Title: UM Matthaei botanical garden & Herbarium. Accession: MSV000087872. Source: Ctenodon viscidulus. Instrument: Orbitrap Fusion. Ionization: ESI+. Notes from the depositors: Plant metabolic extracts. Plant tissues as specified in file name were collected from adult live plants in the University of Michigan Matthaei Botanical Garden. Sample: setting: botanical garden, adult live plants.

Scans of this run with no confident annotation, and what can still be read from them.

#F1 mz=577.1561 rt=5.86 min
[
70.9669 <14>
283.0597 <25>
297.0750 <18>
311.0555 <35>
313.0706 <117> (C17H13O6+)
329.0676 <23>
343.0818 <50> (C18H15O7+)
351.0890 <21>
353.0661 <36>
353.1044 <32>
369.0974 <59> (C20H17O7+)
371.0745 <93>
379.0824 <45> (C21H15O7+)
397.0890 <120>
413.0862 <29>
415.1021 <999> (C21H19O9+)
431.0963 <302> (C21H19O10+)
577.1512 <28> (C27H29O14+ (precursor))
]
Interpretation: Likely formula C27H28O14 ([M+H]+, ion C27H29O14+). Class: Flavonoids. Estimated probability 0.72.

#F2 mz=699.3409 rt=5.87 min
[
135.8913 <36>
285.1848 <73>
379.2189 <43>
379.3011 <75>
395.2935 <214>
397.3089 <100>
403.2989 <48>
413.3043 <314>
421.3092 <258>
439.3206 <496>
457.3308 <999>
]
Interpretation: Formula candidates: C35H55O12S+ (score 0.10, explains 92%). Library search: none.

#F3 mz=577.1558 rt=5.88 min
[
283.0597 <20>
297.0772 <28>
311.0544 <28>
313.0692 <94>
323.0540 <110> (C18H11O6+)
341.0641 <30>
343.0803 <36>
353.0647 <23>
353.1034 <31>
369.0984 <84> (C20H17O7+)
371.0768 <91> (C19H15O8+)
379.0814 <52> (C21H15O7+)
397.0811 <99>
397.1358 <144>
413.0851 <34>
415.1018 <999> (C21H19O9+)
431.0966 <309> (C21H19O10+)
577.1556 <39> (C27H29O14+ (precursor))
]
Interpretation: Likely formula C27H28O14 ([M+H]+, ion C27H29O14+). Class: Flavonoids. Estimated probability 0.70.

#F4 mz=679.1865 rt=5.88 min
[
129.0547 <170> (C6H9O3+)
177.0540 <97> (C10H9O3+)
271.0603 <229> (C15H11O5+)
283.0593 <79> (C16H11O5+)
299.0538 <290> (C16H11O6+)
311.0552 <78> (C17H11O6+)
313.0701 <560> (C17H13O6+)
336.3411 <114>
353.0637 <89>
371.0775 <116> (C19H15O8+)
379.0816 <173> (C21H15O7+)
397.0920 <706> (C21H17O8+)
411.1051 <92>
415.1026 <999> (C21H19O9+)
447.1220 <307>
657.3954 <80>
670.4319 <81>
679.1797 <91> (C31H35O17+ (precursor))
]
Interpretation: Likely formula C31H34O17 ([M+H]+, ion C31H35O17+). Class: Flavonoids. Estimated probability 0.89.

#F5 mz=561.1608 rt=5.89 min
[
261.0394 <100> (C13H9O6+)
279.0500 <162> (C13H11O7+)
283.0605 <45> (C16H11O5+)
299.0556 <24>
311.0543 <44> (C17H11O6+)
313.0701 <156> (C17H13O6+)
325.0691 <34>
353.0640 <51>
355.0807 <86> (C19H15O7+)
369.0962 <25>
371.0751 <77> (C19H15O8+)
381.0968 <329> (C21H17O7+)
397.0916 <206> (C21H17O8+)
399.1066 <311> (C21H19O8+)
407.1028 <66>
415.1021 <999> (C21H19O9+)
480.1290 <23>
561.1589 <121> (C27H29O13+ (precursor))
]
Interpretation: Likely Apimaysin, CC1OC(c2c(O)cc3oc(-c4ccc(O)cc4)cc(=O)c3c2O)C(OC2OC(C)C(O)C(O)C2O)C(O)C1=O or a close isomer (C27H28O13, [M+H]+). Class: Flavonoids. Estimated probability 0.82.
Structure candidates for C27H28O13 [M+H]+, most likely first: 0.42 Apimaysin, CC1OC(c2c(O)cc3oc(-c4ccc(O)cc4)cc(=O)c3c2O)C(OC2OC(C)C(O)C(O)C2O)C(O)C1=O; 0.29 CC1OC(c2c(O)cc(O)c3c(=O)cc(-c4ccc(O)cc4)oc23)C(OC2OC(C)C(O)C(O)C2O)C(=O)C1O; 0.29 none of these

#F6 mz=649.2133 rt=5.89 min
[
297.0757 <479> (C17H13O5+)
311.0547 <20>
313.0696 <34>
323.0546 <845> (C18H11O6+)
336.3068 <13>
336.3406 <16>
339.0511 <26>
341.0653 <778> (C18H13O7+)
397.1280 <999> (C22H21O7+)
413.1248 <92> (C22H21O8+)
415.1024 <33>
437.3416 <25>
455.3510 <74>
487.1600 <192> (C25H27O10+)
503.1543 <23>
615.6782 <10>
]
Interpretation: Likely formula C31H36O15 ([M+H]+, ion C31H37O15+). This scan alone may not settle the call. Estimated probability 0.71.

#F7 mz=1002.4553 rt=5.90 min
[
163.1482 <79> (C12H19+)
175.1476 <107> (C13H19+)
177.1638 <62> (C13H21+)
187.1479 <241> (C14H19+)
189.1640 <156> (C14H21+)
201.1642 <83> (C15H21+)
203.1786 <199> (C15H23+)
221.1535 <110> (C14H21O2+)
233.1535 <67> (C15H21O2+)
235.1688 <73> (C15H23O2+)
249.1847 <109> (C16H25O2+)
377.3189 <167> (C28H41+)
395.3281 <264>
405.3146 <110> (C29H41O+)
423.3251 <999> (C29H43O2+)
441.3374 <62> (C29H45O3+)
451.3205 <113> (C30H43O3+)
469.3310 <133> (C30H45O4+)
]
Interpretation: Best ion formula, uncertain: C47H72NO22+. Class: Prenol lipids. Estimated probability 0.69.
Structure candidates for C47H68O22 [M+NH4]+, most likely first: 0.07 Basellasaponin C, CC1(C)CCC2(C(=O)OC3OC(CO)C(O)C(O)C3O)CCC3(C)C(=CCC4C5(C)CCC(OC6OC(C(=O)O)C7OC(O)(C(=O)O)C(OCC(=O)O)OC7C6O)C(C)(C(=O)O)C5CCC43C)C2C1; 0.06 CC1(C(=O)O)CCC2(C(=O)OC3OC(CO)C(O)C(O)C3O)CCC3(C)C(=CCC4C5(C)CCC(OC6OC(C(=O)O)C7OC(O)(C(=O)O)C(OCC(=O)O)OC7C6O)C(C)(C)C5CCC43C)C2C1; 0.87 none of these

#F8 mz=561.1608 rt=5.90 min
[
261.0393 <90> (C13H9O6+)
279.0497 <176> (C13H11O7+)
283.0611 <30>
297.0764 <24>
311.0549 <26>
313.0703 <130> (C17H13O6+)
325.0695 <28>
353.0657 <51> (C19H13O7+)
355.0799 <74> (C19H15O7+)
369.0985 <28>
371.0757 <63> (C19H15O8+)
381.0482 <23>
381.0968 <358> (C21H17O7+)
397.0918 <197> (C21H17O8+)
399.1068 <280> (C21H19O8+)
407.1054 <57>
415.1020 <999> (C21H19O9+)
561.1599 <115> (C27H29O13+ (precursor))
]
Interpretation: Likely Apimaysin, CC1OC(c2c(O)cc3oc(-c4ccc(O)cc4)cc(=O)c3c2O)C(OC2OC(C)C(O)C(O)C2O)C(O)C1=O or a close isomer (C27H28O13, [M+H]+). Class: Flavonoids. Estimated probability 0.81.
Structure candidates for C27H28O13 [M+H]+, most likely first: 0.42 Apimaysin, CC1OC(c2c(O)cc3oc(-c4ccc(O)cc4)cc(=O)c3c2O)C(OC2OC(C)C(O)C(O)C2O)C(O)C1=O; 0.29 CC1OC(c2c(O)cc(O)c3c(=O)cc(-c4ccc(O)cc4)oc23)C(OC2OC(C)C(O)C(O)C2O)C(=O)C1O; 0.29 none of these

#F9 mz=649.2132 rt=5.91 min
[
297.0755 <549> (C17H13O5+)
313.0719 <22>
323.0548 <279> (C18H11O6+)
341.0653 <999> (C18H13O7+)
353.0663 <12>
397.1292 <158> (C22H21O7+)
415.1018 <66> (C21H19O9+)
455.3513 <14>
487.1602 <131> (C25H27O10+)
]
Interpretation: Best ion formula, uncertain: C31H37O15+. This scan alone may not settle the call. Estimated probability 0.73.

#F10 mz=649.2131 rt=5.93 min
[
70.9649 <43>
100.0075 <42>
127.8670 <48>
145.9601 <50>
297.0749 <631> (C17H13O5+)
313.0708 <147> (C17H13O6+)
316.3017 <55>
323.0544 <232> (C18H11O6+)
341.0653 <999> (C18H13O7+)
395.0746 <95> (C21H15O8+)
397.0869 <65>
397.1307 <109> (C22H21O7+)
413.0872 <83> (C21H17O9+)
415.1021 <488> (C21H19O9+)
417.1089 <77>
487.1592 <269> (C25H27O10+)
]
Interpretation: Best ion formula, uncertain: C31H37O15+. This scan alone may not settle the call. Estimated probability 0.74.

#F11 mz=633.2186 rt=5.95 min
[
235.0598 <32>
277.0705 <52> (C14H13O6+)
279.0494 <22>
297.0756 <123> (C17H13O5+)
323.0549 <141> (C18H11O6+)
379.0811 <136> (C21H15O7+)
397.0916 <999> (C21H17O8+)
427.1380 <22>
435.1440 <28>
453.1543 <69> (C25H25O8+)
471.1651 <637> (C25H27O9+)
]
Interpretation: Likely formula C31H36O14 ([M+H]+, ion C31H37O14+). Estimated probability 0.86.

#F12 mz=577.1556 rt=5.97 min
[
283.0589 <32>
297.0751 <27>
311.0541 <27>
313.0704 <105> (C17H13O6+)
313.1025 <21>
336.3680 <21>
343.0812 <30>
353.0645 <30>
353.1031 <36>
369.0970 <72> (C20H17O7+)
371.0755 <52> (C19H15O8+)
379.0823 <52> (C21H15O7+)
397.0918 <197> (C21H17O8+)
397.1385 <24>
413.0867 <21>
415.1021 <999> (C21H19O9+)
431.0967 <263> (C21H19O10+)
577.1547 <49> (C27H29O14+ (precursor))
]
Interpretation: Likely formula C27H28O14 ([M+H]+, ion C27H29O14+). Class: Flavonoids. Estimated probability 0.72.

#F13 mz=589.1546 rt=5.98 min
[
101.0128 <60>
184.9750 <57>
311.0547 <319> (C17H11O6+)
312.0629 <68>
313.0705 <704> (C17H13O6+)
339.0492 <116> (C18H11O7+)
347.8954 <57>
369.0598 <597> (C19H13O8+)
374.3461 <69>
383.0758 <293> (C20H15O8+)
395.0762 <121> (C21H15O8+)
411.0718 <999> (C21H15O9+)
425.0814 <100>
427.0992 <108>
443.0938 <730>
459.1300 <123> (C23H23O10+)
557.1274 <71> (C27H25O13+)
589.1534 <101> (C28H29O14+ (precursor))
]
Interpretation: Likely formula C28H28O14 ([M+H]+, ion C28H29O14+). This scan alone may not settle the call. Estimated probability 0.71.

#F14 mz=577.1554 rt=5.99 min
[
283.0604 <33>
297.0751 <24>
299.0555 <22>
311.0547 <40>
313.0708 <106> (C17H13O6+)
336.3618 <27>
343.0811 <32>
353.0659 <27>
353.1042 <23>
369.0978 <80> (C20H17O7+)
371.0735 <91>
379.0808 <45> (C21H15O7+)
387.0680 <30>
397.0920 <142> (C21H17O8+)
413.0869 <36>
415.1021 <999> (C21H19O9+)
431.0966 <281> (C21H19O10+)
577.1519 <45> (C27H29O14+ (precursor))
]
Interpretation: Likely formula C27H28O14 ([M+H]+, ion C27H29O14+). Class: Flavonoids. Estimated probability 0.72.

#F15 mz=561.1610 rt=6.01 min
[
85.0289 <22>
297.0754 <20>
313.0704 <104> (C17H13O6+)
325.0705 <22>
353.0639 <29>
355.0810 <55> (C19H15O7+)
369.0976 <24>
371.0774 <51> (C19H15O8+)
379.0814 <19>
381.0956 <56> (C21H17O7+)
397.0911 <170> (C21H17O8+)
398.0974 <24>
399.1056 <317>
407.1057 <126>
415.1020 <999> (C21H19O9+)
480.1339 <59>
488.1309 <21>
561.1600 <239> (C27H29O13+ (precursor))
]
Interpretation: Likely Apimaysin, CC1OC(c2c(O)cc3oc(-c4ccc(O)cc4)cc(=O)c3c2O)C(OC2OC(C)C(O)C(O)C2O)C(O)C1=O or a close isomer (C27H28O13, [M+H]+). Class: Flavonoids. Estimated probability 0.83.
Structure candidates for C27H28O13 [M+H]+, most likely first: 0.43 Apimaysin, CC1OC(c2c(O)cc3oc(-c4ccc(O)cc4)cc(=O)c3c2O)C(OC2OC(C)C(O)C(O)C2O)C(O)C1=O; 0.29 CC1OC(c2c(O)cc(O)c3c(=O)cc(-c4ccc(O)cc4)oc23)C(OC2OC(C)C(O)C(O)C2O)C(=O)C1O; 0.28 none of these

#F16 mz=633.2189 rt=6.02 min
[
215.7467 <23>
235.0622 <29>
235.7361 <21>
249.8807 <24>
261.0375 <25>
277.0713 <35>
278.8614 <20>
297.0764 <153> (C17H13O5+)
323.0556 <124> (C18H11O6+)
379.0822 <157> (C21H15O7+)
397.0917 <999> (C21H17O8+)
435.1457 <51> (C25H23O7+)
453.1552 <87> (C25H25O8+)
471.1649 <779> (C25H27O9+)
]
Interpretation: Likely formula C31H36O14 ([M+H]+, ion C31H37O14+). Estimated probability 0.86.

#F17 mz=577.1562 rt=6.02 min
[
271.0583 <24>
299.0566 <26>
311.0534 <42>
313.0695 <98> (C17H13O6+)
336.2916 <24>
336.3304 <39>
336.3643 <35>
343.0814 <48> (C18H15O7+)
353.0654 <37>
353.1011 <35>
369.0979 <89> (C20H17O7+)
371.0753 <88> (C19H15O8+)
379.0811 <53> (C21H15O7+)
397.0901 <133> (C21H17O8+)
413.0860 <26>
415.1021 <999> (C21H19O9+)
418.0357 <22>
431.0969 <274> (C21H19O10+)
]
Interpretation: Likely formula C27H28O14 ([M+H]+, ion C27H29O14+). Class: Flavonoids. Estimated probability 0.72.

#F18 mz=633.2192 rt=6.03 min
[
57.0250 <23>
116.0119 <23>
143.8323 <29>
268.1635 <30>
277.0702 <63> (C14H13O6+)
279.0522 <29>
297.0759 <160> (C17H13O5+)
312.2795 <29>
323.0549 <121> (C18H11O6+)
336.3478 <48>
336.3813 <37>
379.0801 <113> (C21H15O7+)
397.0918 <999> (C21H17O8+)
439.3582 <75>
449.1616 <30>
453.1537 <94> (C25H25O8+)
471.1647 <732> (C25H27O9+)
]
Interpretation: Likely formula C31H36O14 ([M+H]+, ion C31H37O14+). Estimated probability 0.85.

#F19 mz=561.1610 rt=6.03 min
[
85.0283 <22>
283.0598 <24>
311.0546 <18>
313.0700 <96> (C17H13O6+)
343.0822 <21>
353.0657 <28>
355.0801 <39>
369.0975 <16>
371.0771 <51> (C19H15O8+)
381.0968 <53> (C21H17O7+)
397.0916 <150> (C21H17O8+)
398.0990 <28>
399.1068 <304> (C21H19O8+)
407.1042 <165>
415.1021 <999> (C21H19O9+)
480.1330 <76>
488.1307 <19>
561.1608 <245> (C27H29O13+ (precursor))
]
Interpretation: Likely Apimaysin, CC1OC(c2c(O)cc3oc(-c4ccc(O)cc4)cc(=O)c3c2O)C(OC2OC(C)C(O)C(O)C2O)C(O)C1=O or a close isomer (C27H28O13, [M+H]+). Class: Flavonoids. Estimated probability 0.83.
Structure candidates for C27H28O13 [M+H]+, most likely first: 0.42 Apimaysin, CC1OC(c2c(O)cc3oc(-c4ccc(O)cc4)cc(=O)c3c2O)C(OC2OC(C)C(O)C(O)C2O)C(O)C1=O; 0.29 CC1OC(c2c(O)cc(O)c3c(=O)cc(-c4ccc(O)cc4)oc23)C(OC2OC(C)C(O)C(O)C2O)C(=O)C1O; 0.29 none of these

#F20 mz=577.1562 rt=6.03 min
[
297.0774 <24>
311.0555 <43> (C17H11O6+)
313.0705 <104> (C17H13O6+)
336.3500 <31>
336.3839 <23>
341.0657 <22>
343.0804 <31>
353.0646 <27>
353.1027 <22>
369.0990 <73> (C20H17O7+)
371.0777 <88> (C19H15O8+)
379.0810 <36>
397.0918 <105> (C21H17O8+)
413.0885 <22>
415.1021 <999> (C21H19O9+)
431.0976 <250> (C21H19O10+)
561.0178 <19>
577.1539 <41> (C27H29O14+ (precursor))
]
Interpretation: Likely formula C27H28O14 ([M+H]+, ion C27H29O14+). Class: Flavonoids. Estimated probability 0.72.

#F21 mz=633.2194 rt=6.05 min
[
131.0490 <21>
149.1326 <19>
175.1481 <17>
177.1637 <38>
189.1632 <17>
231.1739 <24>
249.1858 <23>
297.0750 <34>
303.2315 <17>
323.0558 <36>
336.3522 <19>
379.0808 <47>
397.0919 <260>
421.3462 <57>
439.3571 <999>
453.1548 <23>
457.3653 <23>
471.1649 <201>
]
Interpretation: Ion formula C31H37O14+; adduct and structure open. This scan alone may not settle the call. Much of the strong signal is not assigned to this ion.

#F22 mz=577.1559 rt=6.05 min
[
283.0618 <21>
299.0588 <21>
311.0540 <26>
313.0699 <121> (C17H13O6+)
341.0638 <27>
343.0819 <43> (C18H15O7+)
348.9518 <20>
353.0644 <28>
353.1027 <25>
369.0964 <102> (C20H17O7+)
371.0755 <54> (C19H15O8+)
379.0772 <31>
382.1024 <24>
397.0900 <88>
413.0869 <51> (C21H17O9+)
415.1021 <999> (C21H19O9+)
431.0968 <250> (C21H19O10+)
577.1590 <58> (C27H29O14+ (precursor))
]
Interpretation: Likely formula C27H28O14 ([M+H]+, ion C27H29O14+). Class: Flavonoids. Estimated probability 0.72.

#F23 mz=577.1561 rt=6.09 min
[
108.9117 <18>
311.0552 <34>
313.0703 <72> (C17H13O6+)
336.3076 <19>
336.3434 <19>
336.3775 <29>
341.0653 <30>
343.0806 <48> (C18H15O7+)
351.0873 <21>
353.1019 <32>
369.0993 <104>
371.0733 <80>
379.0813 <30>
397.0919 <107> (C21H17O8+)
413.0873 <27>
415.1021 <999> (C21H19O9+)
431.0974 <210> (C21H19O10+)
577.1561 <47> (C27H29O14+ (precursor))
]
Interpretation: Likely formula C27H28O14 ([M+H]+, ion C27H29O14+). Class: Flavonoids. Estimated probability 0.72.

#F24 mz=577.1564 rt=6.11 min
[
297.0748 <22>
311.0547 <29>
313.0704 <94> (C17H13O6+)
336.3212 <24>
336.3549 <37>
341.0640 <32>
343.0807 <49> (C18H15O7+)
351.0848 <28>
353.0657 <34>
353.1044 <36>
369.0970 <74> (C20H17O7+)
371.0740 <85>
379.0812 <36>
397.0915 <108> (C21H17O8+)
413.0861 <23>
415.1019 <999> (C21H19O9+)
431.0965 <214> (C21H19O10+)
577.1581 <29> (C27H29O14+ (precursor))
]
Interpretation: Likely formula C27H28O14 ([M+H]+, ion C27H29O14+). Class: Flavonoids. Estimated probability 0.72.

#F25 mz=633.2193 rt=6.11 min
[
131.0489 <75> (C9H7O+)
189.1641 <86> (C14H21+)
235.0568 <38>
277.0695 <55>
297.0743 <160>
323.0548 <228> (C18H11O6+)
336.3247 <70>
336.3611 <77>
336.3947 <41>
379.0800 <195> (C21H15O7+)
397.0915 <999> (C21H17O8+)
411.1473 <41>
427.1344 <48>
435.1434 <78> (C25H23O7+)
439.3532 <155>
453.1531 <214> (C25H25O8+)
471.1649 <769> (C25H27O9+)
612.9616 <38>
]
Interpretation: Likely formula C31H36O14 ([M+H]+, ion C31H37O14+). Estimated probability 0.84.
